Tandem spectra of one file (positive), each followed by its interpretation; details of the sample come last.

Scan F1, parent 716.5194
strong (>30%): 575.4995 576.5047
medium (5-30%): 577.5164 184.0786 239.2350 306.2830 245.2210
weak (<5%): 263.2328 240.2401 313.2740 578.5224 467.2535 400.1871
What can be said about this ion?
The ion is C39H75NO8P+. RT = 493 s

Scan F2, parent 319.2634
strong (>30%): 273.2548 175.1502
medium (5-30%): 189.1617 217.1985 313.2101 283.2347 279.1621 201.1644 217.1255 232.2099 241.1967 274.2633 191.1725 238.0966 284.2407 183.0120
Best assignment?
The ion is C21H35O2+. This scan alone may not settle the call. Much of the strong signal is not assigned to this ion. RT = 507 s

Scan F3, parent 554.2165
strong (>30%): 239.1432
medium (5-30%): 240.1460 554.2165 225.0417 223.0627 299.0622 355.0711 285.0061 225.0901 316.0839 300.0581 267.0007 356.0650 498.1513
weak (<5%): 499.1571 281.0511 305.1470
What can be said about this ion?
Ranked ion formulas (unconfirmed): C25H36N3O9S+, score 0.08. RT = 511 s

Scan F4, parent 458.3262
strong (>30%): 315.2316 [C21H31O2+] 245.1556 316.2348
medium (5-30%): 231.1371 [C15H19O2+] 219.2120 191.1056 [C12H15O2+] 227.1397 199.1512 185.1366 177.0919 355.2254 [C23H31O3+] 247.2111 442.1894 443.1935 294.2152 269.2303 201.1375 194.1074
weak (<5%): 195.1150 405.2621 192.1088 254.1094 173.1337 203.1658 227.1993 [C14H27O2+] 219.1346 297.2244 193.1037
What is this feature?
Best ion formula, uncertain: C28H44NO4+. This scan alone may not settle the call. (p = 0.80). RT = 513 s.
Structure candidates for C28H40O4 [M+NH4]+, most likely first: Jiangxienone, CC(C)C(C)C=CC(C)C1CCC2C(=CC(=O)OC3(C)CCC=CC3=O)C(=O)CCC21C 0.14 | something else 0.86

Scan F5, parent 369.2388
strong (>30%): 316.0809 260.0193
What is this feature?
Best ion formula, uncertain: C22H34NaO3+. This ion alone may not settle the call. Much of the strong signal is not assigned to this ion. RT = 515 s

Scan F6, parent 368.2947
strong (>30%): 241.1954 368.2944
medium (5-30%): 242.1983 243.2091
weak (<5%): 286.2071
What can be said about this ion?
Ranked ion formulas (unconfirmed): C25H38NO+, score 0.57. If right, neutral C25H37NO, [M+H]+. RT = 518 s

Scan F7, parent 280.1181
strong (>30%): 167.9934 [C7H6NS2+]
medium (5-30%): 240.2628 200.2114 224.1268 252.9197 168.9997 234.9715 169.0310 250.1506
Which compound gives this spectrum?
Best ion formula, uncertain: C15H22NS2+. This scan alone may not settle the call. (p = 0.71). RT = 523 s

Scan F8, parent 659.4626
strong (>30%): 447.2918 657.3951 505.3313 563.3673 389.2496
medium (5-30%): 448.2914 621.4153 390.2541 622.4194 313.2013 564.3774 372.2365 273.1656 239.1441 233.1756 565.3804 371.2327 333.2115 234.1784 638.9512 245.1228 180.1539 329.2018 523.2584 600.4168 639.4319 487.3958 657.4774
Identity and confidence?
Best ion formula, uncertain: C36H68O8P+. This ion alone may not settle the call. RT = 531 s

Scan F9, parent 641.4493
strong (>30%): 477.3199
medium (5-30%): 235.1329 [C14H19O3+] 641.4518 [C36H62N2NaO6+ precursor] 478.3217 317.1886 281.1370 282.1442 263.1268 [C15H19O4+] 189.1305 479.3192 341.2072 388.2367 391.2743 223.1458 448.3157 305.1306 175.1129 233.1332 [C18H17+] 315.1689 297.1916 417.2930 [C19H42N2NaO6+] 382.2858 469.3317 [C30H45O4+] 468.3394 283.1687 [C19H23O2+] 239.0982 354.2168 367.2929 [C19H40N2NaO3+]
Annotation?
Best ion formula, uncertain: C36H62N2NaO6+. This ion alone may not settle the call. (p = 0.66). RT = 564 s

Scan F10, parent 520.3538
strong (>30%): 251.0465 [C12H12O4P+] 377.1866 [C21H30O4P+]
medium (5-30%): 252.0492 503.3411 378.1918 459.3530 504.3192 347.8322 356.0579 302.2531 308.1798 356.1080 347.1811 409.2458 253.0453
weak (<5%): 502.3324 234.1129 229.1935 467.2016 250.1766 354.0130 281.0210 403.2238 278.1052 265.2148 267.9532 462.2829 277.2075
Which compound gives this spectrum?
Best ion formula, uncertain: C30H51NO4P+. Class: Organic phosphoric acids and derivatives. (p = 0.58). RT = 567 s.
Structure candidates for C30H47O4P [M+NH4]+, most likely first: bis(4-nonylphenyl) hydrogen phosphate, CCCCCCCCCc1ccc(OP(=O)(O)Oc2ccc(CCCCCCCCC)cc2)cc1 0.29 | bis(2-nonylphenyl) hydrogen phosphate, CCCCCCCCCc1ccccc1OP(=O)(O)Oc1ccccc1CCCCCCCCC 0.04 | something else 0.67

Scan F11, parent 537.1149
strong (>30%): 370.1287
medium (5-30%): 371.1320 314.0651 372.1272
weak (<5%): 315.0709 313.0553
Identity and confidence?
Ranked ion formulas (unconfirmed): C27H25N2O6S2+, score 0.14. RT = 574 s

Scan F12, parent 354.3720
strong (>30%): 354.3721 [C23H48NO+ precursor] 284.2936 [C18H38NO+]
medium (5-30%): 285.3010
weak (<5%): 270.2774 199.9629 191.1779 187.2141 352.3529
What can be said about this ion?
C23H48NO+; most likely C23H47NO as [M+H]+. No structure assigned. This scan alone may not settle the call. (p = 0.83). RT = 577 s

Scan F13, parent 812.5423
strong (>30%): 599.5045 [C39H67O4+] 600.5052
medium (5-30%): 601.5083 362.1575 [C12H29NO9P+] 263.2362 [C18H31O+]
weak (<5%): 184.0726 [C5H15NO4P+] 283.1154 337.2714 436.2337 602.5093
What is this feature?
Best ion formula, uncertain: C44H79NO10P+. (p = 0.89). RT = 605 s

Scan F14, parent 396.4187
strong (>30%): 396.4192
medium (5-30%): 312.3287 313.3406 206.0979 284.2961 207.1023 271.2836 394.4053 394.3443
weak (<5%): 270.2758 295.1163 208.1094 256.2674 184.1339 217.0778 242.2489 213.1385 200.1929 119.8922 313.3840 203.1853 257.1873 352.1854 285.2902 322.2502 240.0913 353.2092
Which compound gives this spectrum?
Best ion formula, uncertain: C26H54NO+. This scan alone may not settle the call. RT = 621 s

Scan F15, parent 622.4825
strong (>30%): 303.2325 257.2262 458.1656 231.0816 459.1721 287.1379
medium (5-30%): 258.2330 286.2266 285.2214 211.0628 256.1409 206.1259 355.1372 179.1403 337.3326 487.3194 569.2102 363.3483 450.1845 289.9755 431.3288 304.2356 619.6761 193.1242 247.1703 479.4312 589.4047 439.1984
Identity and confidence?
Best ion formula, uncertain: C40H64NO4+. RT = 627 s

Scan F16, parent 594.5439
strong (>30%): 276.2696 [C19H34N+]
medium (5-30%): 294.2802 [C19H36NO+] 333.2080 592.4462 194.2157 194.1978 310.3065 575.5428 311.3083 436.2621 278.2798 232.1004 376.3132 391.3760 477.4195 378.3465 464.5127 206.1942 300.2788 259.2362 366.3351 [C23H44NO2+] 396.3464 [C24H46NO3+]
weak (<5%): 397.3423 533.3711
Annotation?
Tentatively the lipid Cer 37:2;O3 (C37H71NO4, [M+H]+). (p = 0.53). RT = 657 s

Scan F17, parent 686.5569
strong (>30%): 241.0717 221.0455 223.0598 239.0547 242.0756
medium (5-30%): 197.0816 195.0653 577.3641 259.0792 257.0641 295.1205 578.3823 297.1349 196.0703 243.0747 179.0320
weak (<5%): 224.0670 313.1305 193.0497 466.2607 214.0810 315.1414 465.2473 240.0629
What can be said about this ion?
Best ion formula, uncertain: C39H76NO8+. This scan alone may not settle the call. RT = 660 s

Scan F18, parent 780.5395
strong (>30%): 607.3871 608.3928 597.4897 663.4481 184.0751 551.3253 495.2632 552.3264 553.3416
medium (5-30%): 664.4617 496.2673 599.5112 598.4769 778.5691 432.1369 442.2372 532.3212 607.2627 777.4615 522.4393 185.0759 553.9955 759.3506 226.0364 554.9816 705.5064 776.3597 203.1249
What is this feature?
Precursor loses C2H5NO2 to 705.5064. RT = 683 s

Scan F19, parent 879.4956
strong (>30%): 879.4946 [C45H77NaO13P+ precursor] 286.9902 283.0193 [C6H13NaO9P+]
medium (5-30%): 575.4993 [C35H68NaO4+] 304.9971 808.5859 717.4430 749.5045 603.5296 [C37H72NaO4+] 226.9535
weak (<5%): 600.4938 576.5006 601.5148 [C37H70NaO4+] 287.9948 280.0206 809.5886 599.5062 461.2096 303.9948 623.2503 751.5258 625.5086 877.4763 362.9274 742.7288 624.2591 546.7559 576.5378
Best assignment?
Tentatively the lipid PI 36:5 (C45H77O13P, [M+Na]+). This scan alone may not settle the call. (p = 0.70). RT = 729 s

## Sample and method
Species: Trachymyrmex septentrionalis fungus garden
MS platform: maXis
Study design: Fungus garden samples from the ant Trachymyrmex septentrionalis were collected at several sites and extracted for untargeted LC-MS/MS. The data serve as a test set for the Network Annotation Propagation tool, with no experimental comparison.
Extract: dichloromethane/methanol
Method: C18 reversed phase, ESI, maXis Q-TOF
Material: fungus garden
Study: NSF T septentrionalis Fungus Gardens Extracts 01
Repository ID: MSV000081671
